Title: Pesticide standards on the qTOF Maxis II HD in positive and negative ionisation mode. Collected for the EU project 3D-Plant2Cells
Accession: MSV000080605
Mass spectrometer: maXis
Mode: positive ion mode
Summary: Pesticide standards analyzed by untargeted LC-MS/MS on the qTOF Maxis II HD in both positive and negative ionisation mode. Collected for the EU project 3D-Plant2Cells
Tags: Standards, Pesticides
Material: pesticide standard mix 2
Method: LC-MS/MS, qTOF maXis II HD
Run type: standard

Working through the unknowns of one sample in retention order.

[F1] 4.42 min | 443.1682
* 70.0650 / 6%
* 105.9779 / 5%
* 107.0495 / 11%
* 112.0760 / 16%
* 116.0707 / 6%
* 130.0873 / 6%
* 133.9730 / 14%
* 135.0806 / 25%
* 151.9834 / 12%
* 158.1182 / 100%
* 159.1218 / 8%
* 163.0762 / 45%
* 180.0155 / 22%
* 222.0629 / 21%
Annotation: [M+H]+ of C20H30N2O5S2; best candidate, uncertain: CCOC(=O)CCN(SSN(C)C(=O)Oc1cccc2c1OC(C)(C)C2)C(C)C. Class: Coumarans. Another ion of the same compound would help confirm this.

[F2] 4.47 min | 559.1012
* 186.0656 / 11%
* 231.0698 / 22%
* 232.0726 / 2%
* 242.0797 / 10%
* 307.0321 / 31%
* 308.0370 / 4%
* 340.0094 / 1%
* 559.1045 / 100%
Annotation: [M+Na]+ of C24H28N2O6S3; best candidate, uncertain: CN(SSSN(C)C(=O)Oc1cccc2c1OC(C)(C)C2)C(=O)Oc1cccc2c1OC(C)(C)C2. Class: Coumarans. Another ion of the same compound would help confirm this.

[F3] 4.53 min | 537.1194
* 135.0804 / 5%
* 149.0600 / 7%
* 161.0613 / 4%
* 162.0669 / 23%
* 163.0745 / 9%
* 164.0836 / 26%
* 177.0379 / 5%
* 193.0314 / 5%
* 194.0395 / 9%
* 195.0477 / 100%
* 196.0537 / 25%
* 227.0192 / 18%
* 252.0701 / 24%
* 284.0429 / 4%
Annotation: [M+H]+ of C24H28N2O6S3, probably CN(SSSN(C)C(=O)Oc1cccc2c1OC(C)(C)C2)C(=O)Oc1cccc2c1OC(C)(C)C2.
Ranked candidates for C24H28N2O6S3 [M+H]+: CN(SSSN(C)C(=O)Oc1cccc2c1OC(C)(C)C2)C(=O)Oc1cccc2c1OC(C)(C)C2, p=73%; something else, p=27%

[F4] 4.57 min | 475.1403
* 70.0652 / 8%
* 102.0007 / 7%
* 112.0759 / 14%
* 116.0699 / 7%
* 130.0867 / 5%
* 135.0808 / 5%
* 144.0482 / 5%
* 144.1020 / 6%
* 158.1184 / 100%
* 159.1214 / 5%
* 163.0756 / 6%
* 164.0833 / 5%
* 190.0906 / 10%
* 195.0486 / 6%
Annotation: By mass alone: 158.1184 C8H16NO2+, 144.1020 C7H14NO2+, 135.0808 C9H11O+, 130.0867 C6H12NO2+, 112.0759 C6H10NO+, 70.0652 C4H8N+.

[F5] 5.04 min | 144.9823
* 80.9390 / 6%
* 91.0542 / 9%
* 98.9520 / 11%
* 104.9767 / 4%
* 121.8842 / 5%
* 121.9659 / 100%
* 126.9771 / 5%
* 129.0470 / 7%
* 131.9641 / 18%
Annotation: Reads as inorganic or metal-containing ion. A better scan would help confirm this.

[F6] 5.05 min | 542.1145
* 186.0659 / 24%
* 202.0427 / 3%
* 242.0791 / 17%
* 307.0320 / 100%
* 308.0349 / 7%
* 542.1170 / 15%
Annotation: Unknown.

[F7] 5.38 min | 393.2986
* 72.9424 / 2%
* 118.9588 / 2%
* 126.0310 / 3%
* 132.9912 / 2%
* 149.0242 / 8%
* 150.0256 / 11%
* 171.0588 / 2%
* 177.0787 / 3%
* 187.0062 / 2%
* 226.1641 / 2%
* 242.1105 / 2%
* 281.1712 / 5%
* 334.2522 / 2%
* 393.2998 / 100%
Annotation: Ion formula probably C22H42NaO4+.

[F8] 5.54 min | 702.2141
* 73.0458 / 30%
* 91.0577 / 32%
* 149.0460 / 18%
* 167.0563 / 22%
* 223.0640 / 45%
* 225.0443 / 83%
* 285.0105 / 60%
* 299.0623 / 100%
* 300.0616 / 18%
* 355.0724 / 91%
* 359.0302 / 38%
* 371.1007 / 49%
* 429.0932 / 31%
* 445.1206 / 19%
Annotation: By mass alone: 167.0563 C6H7N4O2+, 149.0460 C6H5N4O+.
